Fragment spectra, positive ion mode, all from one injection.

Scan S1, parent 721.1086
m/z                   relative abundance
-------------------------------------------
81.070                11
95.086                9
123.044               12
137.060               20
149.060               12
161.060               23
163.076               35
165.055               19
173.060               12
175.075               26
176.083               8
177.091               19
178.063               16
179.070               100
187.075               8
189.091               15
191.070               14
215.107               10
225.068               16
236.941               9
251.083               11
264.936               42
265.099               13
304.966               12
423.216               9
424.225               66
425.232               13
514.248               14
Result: Small ions: 123.044 C7H7O2+, 95.086 C7H11+, 81.070 C6H9+. Retention time: 10.7 min.

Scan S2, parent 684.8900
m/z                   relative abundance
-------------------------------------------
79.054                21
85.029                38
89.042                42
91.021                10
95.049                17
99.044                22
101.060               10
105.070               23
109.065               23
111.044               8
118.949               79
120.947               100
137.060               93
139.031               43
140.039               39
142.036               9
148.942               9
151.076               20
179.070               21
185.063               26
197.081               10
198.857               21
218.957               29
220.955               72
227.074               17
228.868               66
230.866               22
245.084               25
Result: Small ions: 151.076 C9H11O2+, 137.060 C8H9O2+, 111.044 C6H7O2+, 109.065 C7H9O+, 105.070 C8H9+, 101.060 C5H9O2+, 99.044 C5H7O2+, 95.049 C6H7O+, 85.029 C4H5O2+, 79.054 C6H7+. Retention time: 8.2 min.

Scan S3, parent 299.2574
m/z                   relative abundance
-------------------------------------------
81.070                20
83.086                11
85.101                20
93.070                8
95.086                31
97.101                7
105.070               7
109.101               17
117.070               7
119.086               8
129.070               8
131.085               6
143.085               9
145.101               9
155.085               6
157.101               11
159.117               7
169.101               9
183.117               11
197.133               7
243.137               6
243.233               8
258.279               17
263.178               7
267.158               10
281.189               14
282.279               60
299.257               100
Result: Small ions: 109.101 C8H13+, 97.101 C7H13+, 95.086 C7H11+, 93.070 C7H9+, 85.101 C6H13+, 83.086 C6H11+, 81.070 C6H9+. Retention time: 10.2 min.

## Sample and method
Source given for the study: environmental samples
MS platform: Q Exactive
This injection: latitude and longitude as deposited: 34.85 N, 121.54 W; extract: PPL solid-phase extraction, methanol elution; method: C18 reverse phase, positive ESI, Q Exactive; material: seawater dissolved organic matter
Study: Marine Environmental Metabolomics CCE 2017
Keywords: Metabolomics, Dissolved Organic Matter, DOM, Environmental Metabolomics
